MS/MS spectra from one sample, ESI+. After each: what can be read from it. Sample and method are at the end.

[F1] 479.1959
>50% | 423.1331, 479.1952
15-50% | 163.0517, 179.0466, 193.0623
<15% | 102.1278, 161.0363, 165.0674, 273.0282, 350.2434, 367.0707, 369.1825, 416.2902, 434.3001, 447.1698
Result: Precursor loses C4H8 to 423.1331. Ion formula probably C21H37O8P2+. (p = 0.58). It comes off at 9.9 min.

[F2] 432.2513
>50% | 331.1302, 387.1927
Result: Precursor loses C2H7N to 387.1927. Formula candidates: C21H39NO6P+ (100% of fragment height). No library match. It comes off at 9.9 min.

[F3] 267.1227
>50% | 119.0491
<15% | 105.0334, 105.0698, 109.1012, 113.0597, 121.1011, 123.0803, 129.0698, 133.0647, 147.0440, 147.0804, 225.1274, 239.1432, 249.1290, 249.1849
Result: Fragments: 147.0804 C10H11O+, 147.0440 C9H7O2+, 133.0647 C9H9O+, 119.0491 C8H7O+, 113.0597 C6H9O2+, 105.0334 C7H5O+. C14H19O5+; most likely C14H18O5 as [M+H]+. No structure assigned. (p = 0.76). It comes off at 10.2 min.

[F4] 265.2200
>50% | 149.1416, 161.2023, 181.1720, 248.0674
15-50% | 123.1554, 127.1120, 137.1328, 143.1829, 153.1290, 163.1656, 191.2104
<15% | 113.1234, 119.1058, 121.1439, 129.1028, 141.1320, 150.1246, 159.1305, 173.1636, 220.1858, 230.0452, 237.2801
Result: Small ions: 119.1058 C6H15O2+. No formula scored well. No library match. It comes off at 10.2 min.

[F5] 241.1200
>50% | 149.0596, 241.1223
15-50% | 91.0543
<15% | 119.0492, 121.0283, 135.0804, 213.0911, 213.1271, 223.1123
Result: Small ions: 91.0543 C7H7+. Commonly read as 91.0543 (benzyl or tropylium), though other structures fit. Formula candidates: C11H18ClN4+ (79% of fragment height). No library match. It comes off at 10.3 min.

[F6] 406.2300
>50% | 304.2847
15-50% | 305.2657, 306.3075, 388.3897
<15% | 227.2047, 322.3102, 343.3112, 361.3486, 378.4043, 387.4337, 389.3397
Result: Composition C21H32N3O5+; not identified further. A better scan would help confirm this. Much of the strong signal is not assigned to this ion. It comes off at 10.3 min.

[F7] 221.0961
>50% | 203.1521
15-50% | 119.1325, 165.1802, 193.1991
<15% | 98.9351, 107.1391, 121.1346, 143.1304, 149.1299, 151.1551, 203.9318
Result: Composition C16H13O+; not identified further. A better scan would help confirm this. Much of the strong signal is not assigned to this ion. It comes off at 10.5 min.

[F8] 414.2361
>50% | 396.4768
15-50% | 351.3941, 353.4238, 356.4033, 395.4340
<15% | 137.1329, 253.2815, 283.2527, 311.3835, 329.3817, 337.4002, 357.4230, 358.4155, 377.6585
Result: Ion formula probably C21H33N3NaO4+. Another ion of the same compound would help confirm this. It comes off at 10.6 min.

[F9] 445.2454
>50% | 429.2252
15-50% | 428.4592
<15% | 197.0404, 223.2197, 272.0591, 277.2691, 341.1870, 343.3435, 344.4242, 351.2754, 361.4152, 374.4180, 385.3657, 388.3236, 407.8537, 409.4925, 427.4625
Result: Likely siloxane background ion. A better scan would help confirm this. (p = 0.92). It comes off at 10.7 min.

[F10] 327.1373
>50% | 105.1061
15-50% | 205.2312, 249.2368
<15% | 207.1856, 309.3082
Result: Composition C23H19O2+; not identified further. A better scan would help confirm this. Much of the strong signal is not assigned to this ion. It comes off at 10.7 min.

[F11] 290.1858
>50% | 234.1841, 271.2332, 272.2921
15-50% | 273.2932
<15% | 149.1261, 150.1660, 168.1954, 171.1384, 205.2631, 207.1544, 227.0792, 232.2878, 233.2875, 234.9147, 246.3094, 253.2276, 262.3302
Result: Ion formula probably C16H24N3O2+. A better scan would help confirm this. It comes off at 10.8 min.

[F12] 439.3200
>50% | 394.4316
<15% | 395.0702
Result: Ion formula probably C29H43O3+. Much of the strong signal is not assigned to this ion. It comes off at 10.9 min.

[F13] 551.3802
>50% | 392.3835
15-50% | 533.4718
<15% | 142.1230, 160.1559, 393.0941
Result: Small ions: 160.1559 C6H18N5+, 142.1230 C8H16NO+. No formula scored well. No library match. It comes off at 11.0 min.

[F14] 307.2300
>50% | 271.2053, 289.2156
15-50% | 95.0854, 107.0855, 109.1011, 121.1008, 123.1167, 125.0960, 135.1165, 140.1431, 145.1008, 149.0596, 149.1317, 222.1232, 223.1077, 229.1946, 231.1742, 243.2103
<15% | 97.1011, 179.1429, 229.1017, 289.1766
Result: Small ions: 107.0855 C8H11+, 97.1011 C7H13+, 95.0854 C7H11+. No formula scored well. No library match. It comes off at 11.5 min.

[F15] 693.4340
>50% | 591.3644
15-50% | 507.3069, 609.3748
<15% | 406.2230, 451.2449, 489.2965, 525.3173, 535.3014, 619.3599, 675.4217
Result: Precursor loses H2O to 675.4217. Fragment formulas: 675.4217 C40H60NaO7+, 535.3014 C31H44NaO6+. Ion formula probably C40H62NaO8+. (p = 0.51). It comes off at 11.5 min.

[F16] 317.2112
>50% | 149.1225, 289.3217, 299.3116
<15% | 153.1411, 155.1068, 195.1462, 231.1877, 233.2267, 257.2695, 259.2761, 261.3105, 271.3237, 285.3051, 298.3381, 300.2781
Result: Composition C20H29O3+; not identified further. A better scan would help confirm this. Much of the strong signal is not assigned to this ion. It comes off at 11.8 min.

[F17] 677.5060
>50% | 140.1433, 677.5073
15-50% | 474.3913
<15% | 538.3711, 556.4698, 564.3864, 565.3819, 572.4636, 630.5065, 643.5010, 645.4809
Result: Precursor loses CH4O to 645.4809. Small ions: 140.1433 C9H18N+. Formula candidates: C39H69N2O7+ (100% of fragment height). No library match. It comes off at 11.9 min.

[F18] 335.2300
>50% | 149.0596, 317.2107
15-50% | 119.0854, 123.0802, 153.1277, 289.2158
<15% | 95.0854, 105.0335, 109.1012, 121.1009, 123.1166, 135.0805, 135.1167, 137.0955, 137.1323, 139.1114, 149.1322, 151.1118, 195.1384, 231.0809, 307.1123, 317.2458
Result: Small ions: 153.1277 C10H17O+, 119.0854 C9H11+, 109.1012 C8H13+. No formula scored well. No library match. It comes off at 12.1 min.

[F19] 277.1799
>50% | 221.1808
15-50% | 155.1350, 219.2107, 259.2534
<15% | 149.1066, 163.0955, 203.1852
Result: Composition C17H25O3+; not identified further. A better scan would help confirm this. Much of the strong signal is not assigned to this ion. It comes off at 12.2 min.

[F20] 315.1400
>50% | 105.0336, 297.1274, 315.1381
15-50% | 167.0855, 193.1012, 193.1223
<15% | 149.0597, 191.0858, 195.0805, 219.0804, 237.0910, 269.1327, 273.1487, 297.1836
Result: Fragment formulas: 297.1274 C22H17O+, 105.0336 C7H5O+. C22H19O2+; most likely C22H18O2 as [M+H]+. No structure assigned. (p = 0.84). It comes off at 12.3 min.
Candidates for C22H18O2 [M+H]+, with the chance of each: 1,2,4-triphenylbutane-1,4-dione, O=C(CC(C(=O)c1ccccc1)c1ccccc1)c1ccccc1 (0.46); none of these (0.54)

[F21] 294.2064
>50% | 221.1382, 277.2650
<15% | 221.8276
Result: Ion formula probably C17H28NO3+. Much of the strong signal is not assigned to this ion. It comes off at 12.4 min.

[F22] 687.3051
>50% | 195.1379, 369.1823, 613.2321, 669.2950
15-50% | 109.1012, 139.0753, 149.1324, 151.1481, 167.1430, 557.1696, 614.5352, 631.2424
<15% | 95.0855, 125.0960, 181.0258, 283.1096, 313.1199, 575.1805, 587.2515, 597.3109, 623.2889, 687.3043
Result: Precursor loses H2O to 669.2950, C4H8 to 631.2424. Small ions: 151.1481 C11H19+, 149.1324 C11H17+, 109.1012 C8H13+. Formula candidates: C42H43N2O7+ (93% of fragment height). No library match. It comes off at 12.4 min.

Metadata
Organism: Homo sapiens
Acquired on: LTQ Orbitrap Velos
Method: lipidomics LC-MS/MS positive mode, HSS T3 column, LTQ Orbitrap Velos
Treatment: mock infection
Material: primary human airway epithelial cells
Time: 48 h
Project: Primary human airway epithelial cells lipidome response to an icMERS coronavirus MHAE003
